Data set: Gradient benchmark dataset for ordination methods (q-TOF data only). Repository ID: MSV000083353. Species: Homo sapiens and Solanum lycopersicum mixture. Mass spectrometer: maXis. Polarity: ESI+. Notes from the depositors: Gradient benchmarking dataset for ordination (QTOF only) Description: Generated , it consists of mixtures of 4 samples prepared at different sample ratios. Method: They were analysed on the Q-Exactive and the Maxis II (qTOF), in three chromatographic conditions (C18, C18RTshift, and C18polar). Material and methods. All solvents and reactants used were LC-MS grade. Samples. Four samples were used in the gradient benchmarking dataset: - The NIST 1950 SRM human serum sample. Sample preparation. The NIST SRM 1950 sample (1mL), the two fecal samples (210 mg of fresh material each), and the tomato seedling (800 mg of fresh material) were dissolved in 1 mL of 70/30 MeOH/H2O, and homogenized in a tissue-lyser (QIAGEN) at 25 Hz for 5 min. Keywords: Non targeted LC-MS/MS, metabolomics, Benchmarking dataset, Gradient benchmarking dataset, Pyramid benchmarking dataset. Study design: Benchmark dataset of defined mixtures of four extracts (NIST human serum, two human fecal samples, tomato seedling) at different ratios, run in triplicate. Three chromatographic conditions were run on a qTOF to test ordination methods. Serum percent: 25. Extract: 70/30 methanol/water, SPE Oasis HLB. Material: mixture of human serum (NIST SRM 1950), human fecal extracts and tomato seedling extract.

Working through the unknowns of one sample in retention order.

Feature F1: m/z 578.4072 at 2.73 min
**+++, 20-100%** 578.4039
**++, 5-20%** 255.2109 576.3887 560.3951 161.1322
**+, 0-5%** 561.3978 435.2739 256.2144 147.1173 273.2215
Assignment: C33H56NO7+; most likely C33H55NO7 as [M+H]+. No structure assigned. Likely class: Steroids and steroid derivatives. Estimated probability 0.87.
Ranked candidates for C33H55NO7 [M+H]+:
CC1CCC2(NC1)OC1CC3C4CCC5CC(OC6OC(CO)C(O)C(O)C6O)CCC5(C)C4CCC3(C)C1C2C, p=47%
Capsicastrine, CC1CCC(C(C)C2C(O)CC3C4CC=C5CC(OC6OC(CO)C(O)C(O)C6O)CCC5(C)C4CCC32C)NC1, p=19%
something else, p=34%

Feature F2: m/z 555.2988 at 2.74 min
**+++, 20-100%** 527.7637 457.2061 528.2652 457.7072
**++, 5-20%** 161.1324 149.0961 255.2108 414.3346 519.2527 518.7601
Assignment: Small ions: 161.1324 C12H17+.

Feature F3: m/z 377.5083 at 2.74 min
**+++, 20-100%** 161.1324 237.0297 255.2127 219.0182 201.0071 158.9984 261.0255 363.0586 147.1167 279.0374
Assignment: Small ions: 161.1324 C12H17+, 147.1167 C11H15+.

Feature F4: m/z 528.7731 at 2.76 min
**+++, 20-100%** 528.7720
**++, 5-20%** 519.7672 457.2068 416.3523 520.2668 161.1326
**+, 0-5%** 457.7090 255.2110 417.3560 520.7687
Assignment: Small ions: 161.1326 C12H17+.

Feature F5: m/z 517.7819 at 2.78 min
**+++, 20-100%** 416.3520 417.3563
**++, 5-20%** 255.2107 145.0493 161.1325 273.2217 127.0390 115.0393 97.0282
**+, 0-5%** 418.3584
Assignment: Small ions: 161.1325 C12H17+, 115.0393 C5H7O3+.

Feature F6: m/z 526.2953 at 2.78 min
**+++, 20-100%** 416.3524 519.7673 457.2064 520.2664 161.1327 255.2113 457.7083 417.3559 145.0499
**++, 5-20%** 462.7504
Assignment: Small ions: 161.1327 C12H17+.

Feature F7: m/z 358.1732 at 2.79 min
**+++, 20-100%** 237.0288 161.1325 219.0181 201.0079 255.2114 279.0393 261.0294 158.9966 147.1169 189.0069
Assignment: Reads as calcium adduct ion (CaC10H30N4O7+). Estimated probability 0.55.

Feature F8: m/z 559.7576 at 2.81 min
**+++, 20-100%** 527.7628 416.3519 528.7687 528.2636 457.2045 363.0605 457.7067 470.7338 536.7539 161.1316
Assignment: No confident match or formula.

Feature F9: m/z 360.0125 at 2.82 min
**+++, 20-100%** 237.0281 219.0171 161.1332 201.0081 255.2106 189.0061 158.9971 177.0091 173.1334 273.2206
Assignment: Reads as metal adduct ion. Estimated probability 0.51.

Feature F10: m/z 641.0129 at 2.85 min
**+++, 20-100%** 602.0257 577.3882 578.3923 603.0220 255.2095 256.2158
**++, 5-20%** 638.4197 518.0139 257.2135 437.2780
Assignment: No confident match or formula.

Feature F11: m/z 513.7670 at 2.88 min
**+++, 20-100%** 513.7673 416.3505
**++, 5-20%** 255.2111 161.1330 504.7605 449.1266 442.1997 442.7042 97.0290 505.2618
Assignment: Small ions: 161.1330 C12H17+, 97.0290 C5H5O2+.

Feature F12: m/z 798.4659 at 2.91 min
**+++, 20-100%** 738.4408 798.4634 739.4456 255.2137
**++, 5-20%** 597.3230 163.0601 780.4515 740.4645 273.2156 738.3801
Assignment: Tentative composition C40H65N5NaO10+. A better scan would help confirm this. Estimated probability 0.78.

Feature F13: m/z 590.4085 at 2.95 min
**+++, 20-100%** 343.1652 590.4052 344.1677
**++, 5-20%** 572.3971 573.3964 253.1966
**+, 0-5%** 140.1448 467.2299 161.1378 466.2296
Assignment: Tentative composition C34H56NO7+. A better scan would help confirm this. Estimated probability 0.64.

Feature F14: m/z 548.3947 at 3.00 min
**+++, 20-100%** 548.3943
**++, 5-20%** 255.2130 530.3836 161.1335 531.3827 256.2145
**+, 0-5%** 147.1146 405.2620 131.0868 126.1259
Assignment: Tentative composition C32H54NO6+. A better scan would help confirm this.

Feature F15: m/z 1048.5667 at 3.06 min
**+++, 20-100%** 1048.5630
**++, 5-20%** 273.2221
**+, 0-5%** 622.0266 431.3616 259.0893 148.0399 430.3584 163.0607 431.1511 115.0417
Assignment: C51H86NO21+; most likely C51H85NO21 as [M+H]+. No structure assigned. Likely class: Steroids and steroid derivatives. A better scan would help confirm this. Estimated probability 0.74.
